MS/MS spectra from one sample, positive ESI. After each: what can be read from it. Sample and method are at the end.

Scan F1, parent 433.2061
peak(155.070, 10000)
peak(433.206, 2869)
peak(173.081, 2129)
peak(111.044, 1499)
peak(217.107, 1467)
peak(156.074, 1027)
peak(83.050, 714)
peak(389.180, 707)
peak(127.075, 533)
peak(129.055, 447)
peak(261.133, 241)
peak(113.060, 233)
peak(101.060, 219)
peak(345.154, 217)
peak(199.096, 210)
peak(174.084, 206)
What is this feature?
[M+H]+ of C20H32O10; best candidate, uncertain: 1,4,7,14,17,20-hexaoxacyclohexacosane-8,13,21,26-tetrone, O=C1CCCCC(=O)OCCOCCOC(=O)CCCCC(=O)OCCOCCO1. Likely class: Carboxylic acids and derivatives. (p = 0.67). RT 3.3 min.
Ranked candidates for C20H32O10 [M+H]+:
- 1,4,7,14,17,20-hexaoxacyclohexacosane-8,13,21,26-tetrone, O=C1CCCCC(=O)OCCOCCOC(=O)CCCCC(=O)OCCOCCO1, p=0.67
- none of these, p=0.33

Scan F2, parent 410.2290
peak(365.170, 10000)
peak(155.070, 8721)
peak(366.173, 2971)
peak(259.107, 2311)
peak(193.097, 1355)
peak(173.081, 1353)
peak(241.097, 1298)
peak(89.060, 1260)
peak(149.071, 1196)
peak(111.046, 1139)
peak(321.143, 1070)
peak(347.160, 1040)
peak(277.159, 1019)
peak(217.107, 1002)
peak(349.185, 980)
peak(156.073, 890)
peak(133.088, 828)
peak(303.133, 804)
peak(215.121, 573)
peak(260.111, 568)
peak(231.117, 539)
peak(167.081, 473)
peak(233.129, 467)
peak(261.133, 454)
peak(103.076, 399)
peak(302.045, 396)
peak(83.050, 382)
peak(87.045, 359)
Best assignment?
Mass differences fit C2H7N to 365.170. Peaks explained: 365.170 C18H25N2O6+, 193.097 C10H13N2O2+. Best ion formula, uncertain: C20H32N3O6+. (p = 0.53). RT 3.1 min.

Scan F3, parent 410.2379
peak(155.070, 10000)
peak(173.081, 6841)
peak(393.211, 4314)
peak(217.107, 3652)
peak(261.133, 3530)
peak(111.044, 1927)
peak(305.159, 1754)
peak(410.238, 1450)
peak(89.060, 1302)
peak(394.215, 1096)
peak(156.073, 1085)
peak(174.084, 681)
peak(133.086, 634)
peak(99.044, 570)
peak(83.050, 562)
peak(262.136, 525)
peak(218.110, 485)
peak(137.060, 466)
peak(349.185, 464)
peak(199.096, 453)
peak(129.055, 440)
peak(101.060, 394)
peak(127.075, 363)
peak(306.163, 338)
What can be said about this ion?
Mass differences fit NH3 to 393.211. Assigned ions: 393.211 C18H33O9+, 261.133 C12H21O6+, 217.107 C10H17O5+, 111.044 C6H7O2+. Ion C18H36NO9+, likely [M+NH4]+ of C18H32O9; structure open. (p = 0.89). RT 3.2 min.
Ranked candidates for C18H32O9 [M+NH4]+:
- O=C1CCCCC(=O)OCCOCCOCCOCCOCCOCCO1 (in silico), p=0.12
- none of these, p=0.88

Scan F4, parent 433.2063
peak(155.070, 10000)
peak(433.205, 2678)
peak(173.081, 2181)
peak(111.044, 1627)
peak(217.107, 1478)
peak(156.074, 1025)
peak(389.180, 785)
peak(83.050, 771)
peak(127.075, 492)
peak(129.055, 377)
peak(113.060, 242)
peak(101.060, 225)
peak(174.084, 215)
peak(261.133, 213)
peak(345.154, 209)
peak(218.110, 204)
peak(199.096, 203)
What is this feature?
Main product ions: 389.180 C18H29O9+, 217.107 C10H17O5+, 127.075 C7H11O2+, 111.044 C6H7O2+, 83.050 C5H7O+. [M+H]+ of C20H32O10; best candidate, uncertain: 1,4,7,14,17,20-hexaoxacyclohexacosane-8,13,21,26-tetrone, O=C1CCCCC(=O)OCCOCCOC(=O)CCCCC(=O)OCCOCCO1. Likely class: Carboxylic acids and derivatives. (p = 0.67). RT 3.3 min.
Ranked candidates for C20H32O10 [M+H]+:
- 1,4,7,14,17,20-hexaoxacyclohexacosane-8,13,21,26-tetrone, O=C1CCCCC(=O)OCCOCCOC(=O)CCCCC(=O)OCCOCCO1, p=0.67
- none of these, p=0.33

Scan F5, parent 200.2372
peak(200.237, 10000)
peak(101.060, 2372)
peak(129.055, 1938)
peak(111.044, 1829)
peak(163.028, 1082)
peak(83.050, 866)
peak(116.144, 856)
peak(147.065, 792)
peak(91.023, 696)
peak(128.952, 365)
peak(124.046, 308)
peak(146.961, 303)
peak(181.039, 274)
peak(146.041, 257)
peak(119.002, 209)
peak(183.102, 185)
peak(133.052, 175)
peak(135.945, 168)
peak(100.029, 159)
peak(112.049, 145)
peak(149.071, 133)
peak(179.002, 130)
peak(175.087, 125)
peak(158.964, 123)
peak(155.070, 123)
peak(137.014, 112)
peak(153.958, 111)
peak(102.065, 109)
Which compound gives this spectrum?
Best ion formula, uncertain: C13H30N+. RT 3.2 min.

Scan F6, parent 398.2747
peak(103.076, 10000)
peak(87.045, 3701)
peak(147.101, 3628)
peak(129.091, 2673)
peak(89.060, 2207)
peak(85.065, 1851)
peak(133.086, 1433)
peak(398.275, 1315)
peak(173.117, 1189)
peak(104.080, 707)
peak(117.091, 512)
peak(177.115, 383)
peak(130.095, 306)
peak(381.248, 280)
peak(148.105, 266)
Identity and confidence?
Assigned ions: 103.076 C5H11O2+, 87.045 C4H7O2+. [M+NH4]+ of C18H36O8; best candidate, uncertain: C=CCOCCOCCOCCOCCOCCOCCOCCOC. Likely class: Organooxygen compounds. (p = 0.69). RT 3.3 min.
Ranked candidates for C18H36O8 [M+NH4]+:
- C=CCOCCOCCOCCOCCOCCOCCOCCOC, p=0.69
- none of these, p=0.31

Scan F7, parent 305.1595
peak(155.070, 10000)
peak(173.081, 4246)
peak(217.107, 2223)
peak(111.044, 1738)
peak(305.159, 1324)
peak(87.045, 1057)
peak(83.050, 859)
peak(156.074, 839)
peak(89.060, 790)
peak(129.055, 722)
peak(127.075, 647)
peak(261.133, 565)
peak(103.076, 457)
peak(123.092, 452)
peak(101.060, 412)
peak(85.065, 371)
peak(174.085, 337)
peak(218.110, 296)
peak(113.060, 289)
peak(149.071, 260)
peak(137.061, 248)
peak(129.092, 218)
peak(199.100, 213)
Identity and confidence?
Peaks explained: 217.107 C10H17O5+, 129.055 C6H9O3+, 111.044 C6H7O2+, 89.060 C4H9O2+, 87.045 C4H7O2+, 83.050 C5H7O+. Ion C14H25O7+, likely [M+H]+ of C14H24O7; structure open. (p = 0.87). RT 3.1 min.
Ranked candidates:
- 1,4,7,10,13-pentaoxacyclononadecane-14,19-dione, O=C1CCCCC(=O)OCCOCCOCCOCCO1 as [M+H]+, p=0.37
- bis[2-(2-hydroxyethoxy)ethyl] hexanedioate, O=C(CCCCC(=O)OCCOCCO)OCCOCCO as [M+H-H2O]+, p=0.08
- none of these, p=0.55

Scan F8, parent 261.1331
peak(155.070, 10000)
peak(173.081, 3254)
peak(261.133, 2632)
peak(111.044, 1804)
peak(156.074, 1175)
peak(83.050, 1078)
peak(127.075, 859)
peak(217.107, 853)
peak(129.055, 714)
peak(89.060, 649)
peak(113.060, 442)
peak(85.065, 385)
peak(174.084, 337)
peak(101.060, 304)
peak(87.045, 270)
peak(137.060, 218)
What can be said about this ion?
Best ion formula, uncertain: C12H21O6+. May be an in-source fragment. (p = 0.89). RT 3.3 min.

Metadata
Species: Homo sapiens
Instrument: Q Exactive
Study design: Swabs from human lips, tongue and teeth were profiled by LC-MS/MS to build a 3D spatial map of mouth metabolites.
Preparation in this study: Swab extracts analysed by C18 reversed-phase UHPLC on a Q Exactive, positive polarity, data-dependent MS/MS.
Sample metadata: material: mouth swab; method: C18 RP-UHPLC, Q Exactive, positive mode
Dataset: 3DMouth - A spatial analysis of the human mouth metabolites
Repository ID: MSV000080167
